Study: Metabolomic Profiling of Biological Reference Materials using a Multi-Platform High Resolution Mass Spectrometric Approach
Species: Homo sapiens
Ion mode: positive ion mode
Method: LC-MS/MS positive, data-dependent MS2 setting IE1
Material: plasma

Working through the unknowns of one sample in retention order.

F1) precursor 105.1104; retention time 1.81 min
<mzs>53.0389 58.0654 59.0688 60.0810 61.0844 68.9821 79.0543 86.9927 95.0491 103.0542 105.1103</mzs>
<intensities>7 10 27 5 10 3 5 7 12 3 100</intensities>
The ion is C5H14NO+. The selected precursor is its M+1 isotope peak.

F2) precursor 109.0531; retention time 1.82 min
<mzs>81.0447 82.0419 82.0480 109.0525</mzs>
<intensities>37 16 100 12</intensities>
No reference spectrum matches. No confident formula. Neutral losses: HCN to 82.0419.

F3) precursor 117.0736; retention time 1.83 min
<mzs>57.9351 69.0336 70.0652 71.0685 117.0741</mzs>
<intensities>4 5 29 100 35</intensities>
Best ion formula, uncertain: C5H10NO2+. The selected precursor is its M+1 isotope peak.

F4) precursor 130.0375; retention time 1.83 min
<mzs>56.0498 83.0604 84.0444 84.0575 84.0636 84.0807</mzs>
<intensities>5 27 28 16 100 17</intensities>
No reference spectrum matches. No confident formula. Low-mass fragments fit 84.0444 C4H6NO+. Often a marker: 84.0444 (glutamate or glutamine fragment); isomers are possible.

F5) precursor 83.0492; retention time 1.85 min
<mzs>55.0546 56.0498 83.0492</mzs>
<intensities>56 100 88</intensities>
C5H7O+; most likely C5H6O as [M+H]+. No structure assigned.

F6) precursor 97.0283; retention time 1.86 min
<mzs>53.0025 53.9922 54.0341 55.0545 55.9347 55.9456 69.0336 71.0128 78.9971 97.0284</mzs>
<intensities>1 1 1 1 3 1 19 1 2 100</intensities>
Main product ions: 71.0128 C3H3O2+, 69.0336 C4H5O+. C5H5O2+; most likely C5H4O2 as [M+H]+. No structure assigned.
Structure candidates for C5H4O2 [M+H]+, most likely first: 42% 4-Pyrone, O=c1ccocc1 | 8% Furfural, O=Cc1ccco1 | 3% pent-4-yne-2,3-dione, C#CC(=O)C(C)=O | 3% 2-Pyrone, O=c1cccco1 | 44% none of these

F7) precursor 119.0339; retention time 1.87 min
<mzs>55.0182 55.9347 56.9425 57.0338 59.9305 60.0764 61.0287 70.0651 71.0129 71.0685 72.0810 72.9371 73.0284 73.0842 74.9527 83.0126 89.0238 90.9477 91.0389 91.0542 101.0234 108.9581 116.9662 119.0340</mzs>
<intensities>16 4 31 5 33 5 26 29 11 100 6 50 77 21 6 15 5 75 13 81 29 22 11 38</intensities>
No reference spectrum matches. No confident formula. Neutral losses: H2O to 101.0234, 2 H2O to 83.0126, CH2O2 to 73.0284, CH2O2 + H2O to 55.0182. Low-mass fragments fit 101.0234 C4H5O3+, 91.0389 C3H7O3+, 73.0284 C3H5O2+, 71.0129 C3H3O2+, 61.0287 C2H5O2+, 55.0182 C3H3O+.

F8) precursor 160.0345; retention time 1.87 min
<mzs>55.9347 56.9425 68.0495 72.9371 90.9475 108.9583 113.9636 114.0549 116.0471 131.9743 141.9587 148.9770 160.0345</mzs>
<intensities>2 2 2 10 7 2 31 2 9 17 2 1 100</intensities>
Reads as inorganic or metal-containing ion.

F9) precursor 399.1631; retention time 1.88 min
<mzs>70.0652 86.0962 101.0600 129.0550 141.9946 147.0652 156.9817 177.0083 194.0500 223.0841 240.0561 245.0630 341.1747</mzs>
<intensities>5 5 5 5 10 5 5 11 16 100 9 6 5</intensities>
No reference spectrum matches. No confident formula. Low-mass fragments fit 147.0652 C6H11O4+, 129.0550 C6H9O3+, 86.0962 C5H12N+, 70.0652 C4H8N+.

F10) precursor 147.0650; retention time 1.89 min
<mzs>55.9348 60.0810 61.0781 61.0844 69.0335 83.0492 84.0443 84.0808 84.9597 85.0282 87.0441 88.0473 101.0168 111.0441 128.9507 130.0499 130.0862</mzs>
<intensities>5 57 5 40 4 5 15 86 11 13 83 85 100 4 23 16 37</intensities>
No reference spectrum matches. No confident formula. Neutral losses: C2H4O2 to 87.0441. Low-mass fragments fit 87.0441 C4H7O2+, 85.0282 C4H5O2+, 84.0808 C5H10N+, 84.0443 C4H6NO+, 83.0492 C5H7O+. Often a marker: 84.0808 (lysine or pipecolate immonium); isomers are possible.

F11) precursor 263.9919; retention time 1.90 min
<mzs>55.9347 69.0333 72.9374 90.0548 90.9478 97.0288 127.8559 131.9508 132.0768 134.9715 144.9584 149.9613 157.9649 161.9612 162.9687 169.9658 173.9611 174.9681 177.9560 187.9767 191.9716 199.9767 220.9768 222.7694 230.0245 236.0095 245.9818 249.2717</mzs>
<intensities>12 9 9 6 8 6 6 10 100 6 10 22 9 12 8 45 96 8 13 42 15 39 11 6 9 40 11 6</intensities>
Reads as inorganic or metal-containing ion.

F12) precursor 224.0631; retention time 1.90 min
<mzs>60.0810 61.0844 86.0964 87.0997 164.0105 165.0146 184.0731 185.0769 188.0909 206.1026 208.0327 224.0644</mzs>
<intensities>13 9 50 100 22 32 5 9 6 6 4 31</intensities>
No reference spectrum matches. No confident formula. Low-mass fragments fit 60.0810 C3H10N+.

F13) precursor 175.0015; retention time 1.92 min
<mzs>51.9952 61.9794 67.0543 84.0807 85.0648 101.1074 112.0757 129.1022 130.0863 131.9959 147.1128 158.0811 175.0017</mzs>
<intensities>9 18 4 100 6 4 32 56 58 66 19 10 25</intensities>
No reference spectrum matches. No confident formula. Neutral losses: HNCO to 131.9959.

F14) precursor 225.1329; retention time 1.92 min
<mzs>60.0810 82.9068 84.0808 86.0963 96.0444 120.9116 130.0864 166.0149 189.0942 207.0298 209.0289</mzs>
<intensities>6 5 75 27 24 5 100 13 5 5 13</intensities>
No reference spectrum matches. No confident formula. Low-mass fragments fit 130.0864 C6H12NO2+, 96.0444 C5H6NO+, 86.0963 C5H12N+, 84.0808 C5H10N+, 60.0810 C3H10N+. Often a marker: 86.0963 (leucine or isoleucine immonium), 84.0808 (lysine or pipecolate immonium); isomers are possible.

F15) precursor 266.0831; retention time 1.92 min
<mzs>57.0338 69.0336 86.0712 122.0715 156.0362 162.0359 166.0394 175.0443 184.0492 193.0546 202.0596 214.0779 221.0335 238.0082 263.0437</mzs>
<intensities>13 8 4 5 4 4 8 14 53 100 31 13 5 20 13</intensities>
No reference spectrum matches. No confident formula. Low-mass fragments fit 69.0336 C4H5O+, 57.0338 C3H5O+.
